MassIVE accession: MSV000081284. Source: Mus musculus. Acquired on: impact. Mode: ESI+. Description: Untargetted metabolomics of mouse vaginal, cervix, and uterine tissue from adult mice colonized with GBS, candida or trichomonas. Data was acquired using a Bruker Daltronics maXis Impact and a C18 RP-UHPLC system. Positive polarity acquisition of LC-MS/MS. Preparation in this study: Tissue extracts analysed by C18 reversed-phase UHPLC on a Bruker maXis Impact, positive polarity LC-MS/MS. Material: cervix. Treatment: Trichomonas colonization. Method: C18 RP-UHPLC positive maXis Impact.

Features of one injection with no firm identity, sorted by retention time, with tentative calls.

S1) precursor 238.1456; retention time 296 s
109.0647 6 C7H9O+
119.0859 5 C9H11+
136.1137 26 C9H14N+
137.0970 7 C9H13O+
148.0778 12 C9H10NO+
150.1288 8 C10H16N+
155.0854 5 C12H11+
178.1234 100 C11H16NO+
179.1255 11
238.1466 13 C13H20NO3+ (precursor)
Ion C13H20NO3+, likely [M+H]+ of C13H19NO3; structure open.

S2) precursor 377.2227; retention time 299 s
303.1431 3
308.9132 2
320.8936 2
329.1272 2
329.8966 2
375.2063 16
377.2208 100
Best ion formula, uncertain: C24H29N2O2+. This scan alone may not settle the call.

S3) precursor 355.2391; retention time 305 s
86.0580 4
91.0547 5 C7H7+
96.0815 6 C6H10N+
98.0603 35 C5H8NO+
112.0761 7 C6H10NO+
117.0707 9 C9H9+
124.0767 88 C7H10NO+
125.0812 8
129.0701 25 C10H9+
131.0863 17 C10H11+
138.0939 5
143.0860 12 C11H11+
156.0957 7
157.1020 36 C12H13+
159.1179 100 C12H15+
160.1208 15
185.1338 98 C14H17+
186.1378 18
209.1283 6 C11H17N2O2+
268.1748 4
270.1866 17 C18H24NO+
355.2368 10 C22H31N2O2+ (precursor)
Best ion formula, uncertain: C22H31N2O2+.

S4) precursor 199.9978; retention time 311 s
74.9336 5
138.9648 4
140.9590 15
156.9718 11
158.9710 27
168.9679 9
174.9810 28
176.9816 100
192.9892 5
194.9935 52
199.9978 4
Reads as inorganic or metal-containing ion.

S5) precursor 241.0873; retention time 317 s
152.0631 19
153.0709 33 C12H9+
209.0611 100 C14H9O2+
210.0652 11
Likely Methyl 2-benzoylbenzoate, COC(=O)c1ccccc1C(=O)c1ccccc1 (C15H12O3, [M+H]+).
Candidates for C15H12O3 [M+H]+, with the chance of each: Methyl 2-benzoylbenzoate, COC(=O)c1ccccc1C(=O)c1ccccc1 0.78 | not listed 0.22

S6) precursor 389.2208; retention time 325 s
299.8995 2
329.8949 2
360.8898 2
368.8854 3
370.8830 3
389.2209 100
Best ion formula, uncertain: C23H30N2NaO2+. This scan alone may not settle the call.

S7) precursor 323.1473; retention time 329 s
179.1042 3 C9H16NaO2+
209.1515 14 C11H22NaO2+
251.1261 38 C12H20NaO4+
252.1317 4
253.1321 3
290.8996 3
300.9086 2
323.1481 100 C15H24NaO6+ (precursor)
Best ion formula, uncertain: C15H24NaO6+.
Candidates for C15H24O6 [M+Na]+, with the chance of each: 2-[2-(2-prop-2-enoyloxypropoxy)propoxy]propyl prop-2-enoate, C=CC(=O)OCC(C)OCC(C)OCC(C)OC(=O)C=C 0.16 | C=CC(=O)OC(C)COCC(C)OCC(C)OC(=O)C=C 0.03 | not listed 0.81

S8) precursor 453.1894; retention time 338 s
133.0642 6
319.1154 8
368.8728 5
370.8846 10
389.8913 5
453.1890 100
Best ion formula, uncertain: C24H30NaO7+. This scan alone may not settle the call.

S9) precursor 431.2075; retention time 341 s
105.0711 5 C8H9+
107.0873 6 C8H11+
119.0861 18 C9H11+
133.0657 100 C9H9O+
134.0688 15
135.0809 14 C9H11O+
Best ion formula, uncertain: C24H31O7+.

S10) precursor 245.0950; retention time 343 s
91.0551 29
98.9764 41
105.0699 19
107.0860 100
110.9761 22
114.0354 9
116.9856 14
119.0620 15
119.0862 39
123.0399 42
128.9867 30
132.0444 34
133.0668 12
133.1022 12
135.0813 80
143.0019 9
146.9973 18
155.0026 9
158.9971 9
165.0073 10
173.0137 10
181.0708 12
Small ions: 133.1022 C10H13+, 119.0862 C9H11+, 107.0860 C8H11+, 91.0551 C7H7+. Commonly read as 91.0551 (benzyl or tropylium), though other structures fit.

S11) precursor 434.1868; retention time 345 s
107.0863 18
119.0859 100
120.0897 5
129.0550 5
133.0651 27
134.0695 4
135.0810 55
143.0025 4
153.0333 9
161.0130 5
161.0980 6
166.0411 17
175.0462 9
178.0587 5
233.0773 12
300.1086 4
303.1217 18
Small ions: 119.0859 C9H11+, 107.0863 C8H11+.

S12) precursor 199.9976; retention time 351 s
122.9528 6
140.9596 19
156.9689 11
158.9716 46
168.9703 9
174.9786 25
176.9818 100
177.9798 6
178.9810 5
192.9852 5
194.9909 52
Reads as inorganic or metal-containing ion.

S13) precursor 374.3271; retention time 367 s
255.2330 100 C16H31O2+
256.2347 19
374.3276 6 C21H44NO4+ (precursor)
[M]+ of C21H44NO4; probably bis(2-hydroxyethyl)-methyl-(2-tetradecanoyloxyethyl)azanium, CCCCCCCCCCCCCC(=O)OCC[N+](C)(CCO)CCO or a near isomer.
Candidates for C21H44NO4 [M]+, with the chance of each: bis(2-hydroxyethyl)-methyl-(2-tetradecanoyloxyethyl)azanium, CCCCCCCCCCCCCC(=O)OCC[N+](C)(CCO)CCO 0.73 | not listed 0.27

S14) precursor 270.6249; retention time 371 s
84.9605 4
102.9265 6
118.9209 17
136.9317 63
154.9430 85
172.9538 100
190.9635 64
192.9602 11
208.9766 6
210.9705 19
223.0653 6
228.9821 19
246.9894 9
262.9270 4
Reads as inorganic or metal-containing ion.

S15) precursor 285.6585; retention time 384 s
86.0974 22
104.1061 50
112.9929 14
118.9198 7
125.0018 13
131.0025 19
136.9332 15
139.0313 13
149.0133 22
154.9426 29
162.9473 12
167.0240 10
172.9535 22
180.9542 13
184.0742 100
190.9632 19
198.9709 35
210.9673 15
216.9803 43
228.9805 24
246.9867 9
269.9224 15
Reads as inorganic or metal-containing ion. This scan alone may not settle the call.

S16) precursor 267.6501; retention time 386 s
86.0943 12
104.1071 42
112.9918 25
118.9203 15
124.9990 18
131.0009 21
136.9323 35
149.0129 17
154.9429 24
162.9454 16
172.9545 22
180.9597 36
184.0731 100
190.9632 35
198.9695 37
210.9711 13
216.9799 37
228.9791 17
Reads as inorganic or metal-containing ion. This scan alone may not settle the call.

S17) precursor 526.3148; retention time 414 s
125.0015 5 C2H6O4P+
155.0114 10 C3H8O5P+
173.0206 7 C3H10O6P+
184.0746 100 C5H15NO4P+
341.3067 62 C21H41O3+
342.3100 16
354.3021 6 C21H40NO3+
Tentatively the lipid LPS 18:0 (C24H48NO9P, [M+H]+).

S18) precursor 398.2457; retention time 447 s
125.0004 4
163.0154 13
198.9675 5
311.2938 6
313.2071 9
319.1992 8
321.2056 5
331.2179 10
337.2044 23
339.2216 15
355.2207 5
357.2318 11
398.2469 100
Ion formula C26H33NNaO+; adduct and structure open. Another ion of the same compound would help confirm this.

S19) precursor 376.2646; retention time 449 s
86.0599 13 C4H8NO+
117.0703 16 C9H9+
119.0865 54 C9H11+
120.0896 5
131.0862 8 C10H11+
145.1018 100 C11H13+
146.1054 11
159.1181 41 C12H15+
160.1219 5
376.2652 7 C26H34NO+ (precursor)
Ion C26H34NO+, likely [M+H]+ of C26H33NO; structure open.

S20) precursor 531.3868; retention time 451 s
102.0923 2
206.0721 1
311.2961 16 C20H39O2+
312.2970 2
313.2955 1
408.3446 1
531.3871 100 C27H56NaO8+ (precursor)
Best ion formula, uncertain: C27H56NaO8+. Likely class: Organooxygen compounds. Another ion of the same compound would help confirm this.

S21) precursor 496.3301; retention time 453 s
132.1038 23 C6H14NO2+
150.1145 25 C6H16NO3+
212.0596 42 C6H14NO5S+
230.0691 29
311.2954 25 C20H39O2+
312.3004 5
402.8573 5
416.3759 6 C24H50NO4+
494.5659 100
Ion C24H50NO7S+, likely [M+H]+ of C24H49NO7S; structure open.
Candidates for C24H49NO7S [M+H]+, with the chance of each: CCCCCCCCCCCCCCCCCC(=O)OCCN(CCO)CCOS(=O)(=O)O (in silico) 0.21 | not listed 0.79

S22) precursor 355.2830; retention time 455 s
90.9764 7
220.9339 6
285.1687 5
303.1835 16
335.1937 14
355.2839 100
Ion formula C21H39O4+; adduct and structure open. This scan alone may not settle the call.
